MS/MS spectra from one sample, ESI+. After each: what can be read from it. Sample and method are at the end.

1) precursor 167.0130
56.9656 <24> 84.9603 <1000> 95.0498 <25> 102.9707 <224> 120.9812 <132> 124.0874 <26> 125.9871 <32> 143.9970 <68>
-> Reads as inorganic or metal-containing ion. Elutes at 6.0 min.

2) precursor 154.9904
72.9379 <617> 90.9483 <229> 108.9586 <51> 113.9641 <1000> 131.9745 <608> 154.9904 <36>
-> Reads as inorganic or metal-containing ion. Elutes at 5.9 min.

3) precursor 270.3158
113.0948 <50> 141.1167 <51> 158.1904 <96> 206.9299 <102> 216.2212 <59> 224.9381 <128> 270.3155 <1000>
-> Ion formula probably C18H40N+. A better scan would help confirm this. Elutes at 6.0 min.

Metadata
Species: Rattus norvegicus
Acquired on: Q Exactive
Strain: Sprague Dawley
Time: time point 4
Sleep: ad libitum
Latitude and longitude as deposited: 42.06 N, 87.67 W
Material: blood plasma
Method: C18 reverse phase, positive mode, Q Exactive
Extract: methanol-water methanol-water (4:1)
Treatment: prebiotic diet (GOS and polydextrose)
Data set: ONR Primary - Stool and Plasma
Tags: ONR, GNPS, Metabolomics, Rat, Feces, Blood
